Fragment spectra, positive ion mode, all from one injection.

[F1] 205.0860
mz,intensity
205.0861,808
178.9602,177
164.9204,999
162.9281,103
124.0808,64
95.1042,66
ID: Best ion formula, uncertain: C12H13O3+. This scan alone may not settle the call. Eluted at 0.7 min.

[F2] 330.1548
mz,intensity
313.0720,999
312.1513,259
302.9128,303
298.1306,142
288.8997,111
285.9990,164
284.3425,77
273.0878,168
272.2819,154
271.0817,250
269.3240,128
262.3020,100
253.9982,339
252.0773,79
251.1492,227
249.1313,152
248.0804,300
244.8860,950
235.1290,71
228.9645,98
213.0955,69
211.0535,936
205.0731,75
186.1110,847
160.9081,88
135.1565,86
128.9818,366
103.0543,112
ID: Best ion formula, uncertain: C16H20N5O3+. This scan alone may not settle the call. Eluted at 0.8 min.

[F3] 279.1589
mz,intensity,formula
260.8653,28,
260.8494,15,
239.9201,46,
229.9248,21,
220.9704,36,
220.8884,25,
195.1980,16,
180.9047,16,
180.8942,14,
178.0561,18,
158.9041,18,
149.0232,999,C8H5O3+
123.9270,16,
ID: Likely formula C16H22O4 ([M+H]+, ion C16H23O4+). Class: Benzene and substituted derivatives. This scan alone may not settle the call. (p = 0.90). Eluted at 1.1 min.
Ranked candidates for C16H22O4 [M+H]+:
- Dibutyl phthalate, CCCCOC(=O)c1ccccc1C(=O)OCCCC, p=29%
- Diisobutyl phthalate, CC(C)COC(=O)c1ccccc1C(=O)OCC(C)C, p=9%
- MEHP, CCCCC(CC)COC(=O)c1ccccc1C(=O)O, p=6%
- Octyl hydrogen phthalate, CCCCCCCCOC(=O)c1ccccc1C(=O)O, p=4%
- other, p=52%

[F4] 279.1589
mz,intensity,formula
275.1810,13,
274.9069,12,
270.8103,14,
264.2028,13,
260.8658,20,
239.9188,23,
229.9243,26,
220.9709,22,
220.8875,30,
192.7858,13,
158.9039,19,
149.0232,999,C8H5O3+
143.8949,11,
110.8780,11,
103.0400,13,
ID: Likely formula C16H22O4 ([M+H]+, ion C16H23O4+). Class: Benzene and substituted derivatives. This scan alone may not settle the call. (p = 0.90). Eluted at 1.5 min.
Ranked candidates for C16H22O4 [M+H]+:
- Dibutyl phthalate, CCCCOC(=O)c1ccccc1C(=O)OCCCC, p=29%
- Diisobutyl phthalate, CC(C)COC(=O)c1ccccc1C(=O)OCC(C)C, p=9%
- MEHP, CCCCC(CC)COC(=O)c1ccccc1C(=O)O, p=6%
- Octyl hydrogen phthalate, CCCCCCCCOC(=O)c1ccccc1C(=O)O, p=4%
- other, p=52%

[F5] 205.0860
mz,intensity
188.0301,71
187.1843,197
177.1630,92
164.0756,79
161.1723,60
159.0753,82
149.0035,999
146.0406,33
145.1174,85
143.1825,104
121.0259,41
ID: Best ion formula, uncertain: C12H13O3+. This scan alone may not settle the call. Some main peaks are unassigned, so the spectrum may be mixed. Eluted at 1.6 min.

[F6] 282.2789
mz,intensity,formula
282.2789,999,C18H36NO+ (precursor)
265.2523,326,C18H33O+ (NH3 lost)
247.2419,367,C18H31+ (H2O + NH3 lost)
212.2005,28,C13H26NO+ (C5H10 lost)
191.1792,36,
184.1693,38,C11H22NO+ (C7H14 lost)
177.1637,50,
170.1539,40,C10H20NO+
163.1481,72,
156.1381,42,C9H18NO+
153.1270,34,C10H17O+
151.1478,31,C11H19+
149.1323,93,C11H17+
142.1225,54,C8H16NO+
139.1116,48,C9H15O+
135.1167,112,C10H15+
128.1069,73,C7H14NO+
125.0959,48,C8H13O+
123.1168,46,C9H15+
121.1010,71,C9H13+
114.0911,92,C6H12NO+
111.1166,97,C8H15+
111.0803,46,C7H11O+
109.1009,72,C8H13+
100.0754,56,C5H10NO+
97.1008,127,C7H13+
97.0645,38,C6H9O+
95.0852,72,C7H11+
ID: A weak lead: FA 18:1 amide, C18H35NO, [M+H]+. (p = 0.61). Eluted at 1.8 min.

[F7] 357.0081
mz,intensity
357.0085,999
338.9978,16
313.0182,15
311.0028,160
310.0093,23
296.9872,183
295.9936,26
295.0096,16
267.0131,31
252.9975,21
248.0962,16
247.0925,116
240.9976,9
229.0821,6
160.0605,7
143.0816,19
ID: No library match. Formula: undetermined. Losses from the precursor: CH2O2 to 311.0028, C2H4O2 to 296.9872. Low-mass fragments fit 143.0816 C6H11N2O2+. Eluted at 2.1 min.

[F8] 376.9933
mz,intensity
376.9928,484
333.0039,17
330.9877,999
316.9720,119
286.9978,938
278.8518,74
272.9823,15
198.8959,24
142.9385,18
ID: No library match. Formula candidates: C13H11Cl2N2O7+ 0.46. Losses from the precursor: CH2O2 to 330.9877, C2H4O2 to 316.9720. Eluted at 2.1 min.

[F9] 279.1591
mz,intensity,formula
198.8961,111,
180.8943,35,
179.0351,17,
162.1313,12,
158.9116,31,
149.0233,999,C8H5O3+
107.0582,10,
98.9027,11,
ID: Best ion formula, uncertain: C16H23O4+. This scan alone may not settle the call. (p = 0.90). Eluted at 2.2 min.
Ranked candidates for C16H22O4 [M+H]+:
- Dibutyl phthalate, CCCCOC(=O)c1ccccc1C(=O)OCCCC, p=22%
- Diisobutyl phthalate, CC(C)COC(=O)c1ccccc1C(=O)OCC(C)C, p=4%
- Octyl hydrogen phthalate, CCCCCCCCOC(=O)c1ccccc1C(=O)O, p=3%
- other, p=71%

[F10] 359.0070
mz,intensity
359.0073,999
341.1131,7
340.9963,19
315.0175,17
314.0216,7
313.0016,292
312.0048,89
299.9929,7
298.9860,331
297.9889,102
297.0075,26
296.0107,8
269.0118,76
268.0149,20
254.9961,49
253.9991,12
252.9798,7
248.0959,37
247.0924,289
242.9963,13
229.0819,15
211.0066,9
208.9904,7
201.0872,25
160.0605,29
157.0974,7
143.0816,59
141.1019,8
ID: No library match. Formula: undetermined. Losses from the precursor: CH2O2 to 313.0016, C2H4O2 to 298.9860. Low-mass fragments fit 143.0816 C6H11N2O2+. Eluted at 2.2 min.

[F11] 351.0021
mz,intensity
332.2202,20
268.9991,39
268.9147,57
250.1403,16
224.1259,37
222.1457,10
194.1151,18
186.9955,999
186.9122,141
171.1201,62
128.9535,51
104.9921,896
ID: Reads as salt cluster ion (C8H12O8Na5+). (p = 0.97). Eluted at 2.6 min.

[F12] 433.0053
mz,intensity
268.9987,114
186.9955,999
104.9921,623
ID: Reads as salt cluster ion (C10H15O10Na6+). (p = 0.87). Eluted at 2.6 min.

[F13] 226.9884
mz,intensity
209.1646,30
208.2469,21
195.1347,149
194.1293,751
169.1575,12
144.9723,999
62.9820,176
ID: Reads as salt cluster ion (C4H7O5Na4+). This scan alone may not settle the call. (p = 0.94). Eluted at 2.6 min.

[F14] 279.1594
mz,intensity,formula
272.7529,15,
261.2216,22,
251.1767,16,
241.0391,15,
191.1033,21,
156.9496,23,
149.0233,999,C8H5O3+
128.9534,253,
104.9921,23,
103.0380,19,
102.0909,90,
ID: Best ion formula, uncertain: C16H23O4+. This scan alone may not settle the call. (p = 0.67). Eluted at 2.7 min.
Ranked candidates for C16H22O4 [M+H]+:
- Dibutyl phthalate, CCCCOC(=O)c1ccccc1C(=O)OCCCC, p=17%
- Octyl hydrogen phthalate, CCCCCCCCOC(=O)c1ccccc1C(=O)O, p=3%
- Diisobutyl phthalate, CC(C)COC(=O)c1ccccc1C(=O)OCC(C)C, p=3%
- other, p=77%

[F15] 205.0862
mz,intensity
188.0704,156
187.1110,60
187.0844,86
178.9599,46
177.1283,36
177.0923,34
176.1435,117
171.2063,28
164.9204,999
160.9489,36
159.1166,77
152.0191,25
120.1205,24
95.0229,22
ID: Best ion formula, uncertain: C12H13O3+. This scan alone may not settle the call. Eluted at 2.8 min.

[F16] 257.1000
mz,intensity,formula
257.0995,715,C16H17OS+ (precursor)
240.1958,102,
222.1857,20,
169.0757,15,
159.0804,999,C11H11O+ (C5H6S lost)
144.0575,16,
141.0699,20,
131.0854,160,C10H11+
131.0492,64,C9H7O+
117.0698,18,
ID: Best ion formula, uncertain: C16H17OS+. (p = 0.65). Eluted at 2.8 min.

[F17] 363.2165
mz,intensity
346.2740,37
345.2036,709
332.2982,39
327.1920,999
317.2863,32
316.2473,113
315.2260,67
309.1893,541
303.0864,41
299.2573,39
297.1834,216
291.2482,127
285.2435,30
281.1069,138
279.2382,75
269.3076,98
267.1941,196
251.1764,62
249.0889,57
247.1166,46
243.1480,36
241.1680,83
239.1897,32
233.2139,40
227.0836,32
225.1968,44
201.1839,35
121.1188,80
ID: Best ion formula, uncertain: C21H31O5+. Eluted at 3.0 min.

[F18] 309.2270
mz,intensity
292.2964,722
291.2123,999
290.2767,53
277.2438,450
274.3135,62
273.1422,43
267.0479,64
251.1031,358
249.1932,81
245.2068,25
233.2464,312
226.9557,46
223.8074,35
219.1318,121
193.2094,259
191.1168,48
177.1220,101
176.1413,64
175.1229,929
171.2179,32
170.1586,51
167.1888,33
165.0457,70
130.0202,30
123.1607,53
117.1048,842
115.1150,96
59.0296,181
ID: Best ion formula, uncertain: C15H33O6+. This scan alone may not settle the call. Some main peaks are unassigned, so the spectrum may be mixed. Eluted at 3.0 min.

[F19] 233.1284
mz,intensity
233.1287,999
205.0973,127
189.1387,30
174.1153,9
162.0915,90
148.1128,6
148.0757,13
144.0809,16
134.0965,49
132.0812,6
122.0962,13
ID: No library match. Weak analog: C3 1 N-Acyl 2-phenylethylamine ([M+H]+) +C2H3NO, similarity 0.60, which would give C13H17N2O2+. Formula candidates: C13H17N2O2+ 0.75. If right, neutral C13H16N2O2, [M+H]+. Assuming C13H17N2O2+: main product ions: 205.0973 C11H13N2O2+, 189.1387 C12H17N2+, 162.0915 C10H12NO+, 148.1128 C10H14N+, 148.0757 C9H10NO+, 144.0809 C10H10N+, 134.0965 C9H12N+, 132.0812 C9H10N+, 122.0962 C8H12N+. Losses from the precursor: C2H4 to 205.0973, CO2 to 189.1387. Eluted at 3.2 min.

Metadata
Sample origin: Homo sapiens
Extract: modified Folch chloroform/methanol
Method: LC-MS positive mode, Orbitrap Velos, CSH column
Material: plasma
Study: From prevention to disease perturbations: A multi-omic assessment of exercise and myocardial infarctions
